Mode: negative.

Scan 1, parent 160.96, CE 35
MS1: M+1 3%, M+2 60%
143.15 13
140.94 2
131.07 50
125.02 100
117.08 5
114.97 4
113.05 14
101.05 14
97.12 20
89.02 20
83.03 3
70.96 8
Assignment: Ion formula probably C6H3Cl2O-. May be an in-source fragment. Retention time: 2171 s.

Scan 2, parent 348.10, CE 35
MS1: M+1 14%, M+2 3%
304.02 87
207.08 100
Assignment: Tentatively Ampicillin, CC1(C)SC2C(NC(=O)C(N)c3ccccc3)C(=O)N2C1C(=O)O or a related isomer (C16H19N3O4S, [M-H]-). This scan alone may not settle the call. Retention time: 2178 s.
Chance of each structure for C16H19N3O4S [M-H]-: Ampicillin, CC1(C)SC2C(NC(=O)C(N)c3ccccc3)C(=O)N2C1C(=O)O, p=0.68 | Penicillin T, CC1(C)SC2C(NC(=O)Cc3ccc(N)cc3)C(=O)N2C1C(=O)O, p=0.03 | none of these, p=0.29

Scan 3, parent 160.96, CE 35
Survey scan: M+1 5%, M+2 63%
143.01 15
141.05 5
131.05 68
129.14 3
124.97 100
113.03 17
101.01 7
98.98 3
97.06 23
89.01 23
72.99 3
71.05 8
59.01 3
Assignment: Ion formula probably C6H3Cl2O-. May be an in-source fragment. Retention time: 2175 s.

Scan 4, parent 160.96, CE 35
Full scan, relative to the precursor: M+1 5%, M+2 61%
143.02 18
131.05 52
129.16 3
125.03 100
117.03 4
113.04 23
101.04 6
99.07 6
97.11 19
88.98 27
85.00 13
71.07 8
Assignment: The ion is C6H3Cl2O-. May be an in-source fragment. Retention time: 2189 s.

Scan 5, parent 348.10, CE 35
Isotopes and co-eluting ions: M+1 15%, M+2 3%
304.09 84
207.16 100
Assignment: Ion formula probably C16H18N3O4S-. This scan alone may not settle the call. Retention time: 2187 s.

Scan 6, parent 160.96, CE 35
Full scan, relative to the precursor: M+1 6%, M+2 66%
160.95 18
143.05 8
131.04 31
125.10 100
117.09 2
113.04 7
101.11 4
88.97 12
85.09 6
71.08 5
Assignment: Ion formula probably C6H3Cl2O-. May be an in-source fragment. Retention time: 2177 s.

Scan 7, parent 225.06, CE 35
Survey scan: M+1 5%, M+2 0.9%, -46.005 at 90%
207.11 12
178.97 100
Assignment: Ion formula probably C7H13O8-. Retention time: 2172 s.

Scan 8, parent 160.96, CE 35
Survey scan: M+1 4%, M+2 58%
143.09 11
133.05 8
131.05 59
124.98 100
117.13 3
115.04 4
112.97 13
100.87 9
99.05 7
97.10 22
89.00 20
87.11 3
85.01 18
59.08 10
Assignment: Ion formula probably C6H3Cl2O-. May be an in-source fragment. Retention time: 2184 s.

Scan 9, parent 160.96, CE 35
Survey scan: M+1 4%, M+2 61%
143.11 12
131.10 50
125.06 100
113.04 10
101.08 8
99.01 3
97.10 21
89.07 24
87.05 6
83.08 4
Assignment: Ion formula probably C6H3Cl2O-. May be an in-source fragment. Retention time: 2180 s.

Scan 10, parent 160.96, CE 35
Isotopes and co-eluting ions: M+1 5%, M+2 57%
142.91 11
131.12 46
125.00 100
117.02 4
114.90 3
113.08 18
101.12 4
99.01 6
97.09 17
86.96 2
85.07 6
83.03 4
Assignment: Ion formula probably C6H3Cl2O-. May be an in-source fragment. Retention time: 2173 s.

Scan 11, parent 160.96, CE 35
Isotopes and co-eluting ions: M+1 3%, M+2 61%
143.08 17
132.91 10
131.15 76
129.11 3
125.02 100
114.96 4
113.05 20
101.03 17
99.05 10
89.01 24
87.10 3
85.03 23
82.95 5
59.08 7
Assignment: Ion formula probably C6H3Cl2O-. May be an in-source fragment. Retention time: 2182 s.

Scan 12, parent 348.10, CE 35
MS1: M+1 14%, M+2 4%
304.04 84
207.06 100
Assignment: Tentatively Ampicillin, CC1(C)SC2C(NC(=O)C(N)c3ccccc3)C(=O)N2C1C(=O)O or a related isomer (C16H19N3O4S, [M-H]-). This scan alone may not settle the call. Retention time: 2188 s.
Chance of each structure for C16H19N3O4S [M-H]-: Ampicillin, CC1(C)SC2C(NC(=O)C(N)c3ccccc3)C(=O)N2C1C(=O)O, p=0.68 | Penicillin T, CC1(C)SC2C(NC(=O)Cc3ccc(N)cc3)C(=O)N2C1C(=O)O, p=0.03 | none of these, p=0.29

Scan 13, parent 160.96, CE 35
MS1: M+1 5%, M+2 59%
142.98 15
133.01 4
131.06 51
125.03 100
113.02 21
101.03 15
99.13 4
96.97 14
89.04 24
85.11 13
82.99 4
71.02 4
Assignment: Ion formula probably C6H3Cl2O-. May be an in-source fragment. Retention time: 2178 s.

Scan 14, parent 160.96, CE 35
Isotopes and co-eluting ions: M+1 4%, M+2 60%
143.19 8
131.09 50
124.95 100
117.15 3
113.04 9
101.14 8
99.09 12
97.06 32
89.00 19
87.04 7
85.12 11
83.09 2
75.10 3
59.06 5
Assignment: Ion formula probably C6H3Cl2O-. May be an in-source fragment. Retention time: 2187 s.

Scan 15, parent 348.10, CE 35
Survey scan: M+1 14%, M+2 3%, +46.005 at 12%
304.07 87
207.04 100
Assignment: Tentatively Ampicillin, CC1(C)SC2C(NC(=O)C(N)c3ccccc3)C(=O)N2C1C(=O)O or a related isomer (C16H19N3O4S, [M-H]-). This scan alone may not settle the call. Retention time: 2180 s.
Chance of each structure for C16H19N3O4S [M-H]-: Ampicillin, CC1(C)SC2C(NC(=O)C(N)c3ccccc3)C(=O)N2C1C(=O)O, p=0.68 | Penicillin T, CC1(C)SC2C(NC(=O)Cc3ccc(N)cc3)C(=O)N2C1C(=O)O, p=0.03 | none of these, p=0.29

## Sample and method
Listed for the study as a whole: Jatropha curcas, blank sample
MS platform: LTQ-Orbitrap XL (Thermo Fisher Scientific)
Sample: organism: Jatropha curcas; isolate: KDRI2022_SE15_JC0004; dev stage: stage 4; tissue: fruit
Dataset: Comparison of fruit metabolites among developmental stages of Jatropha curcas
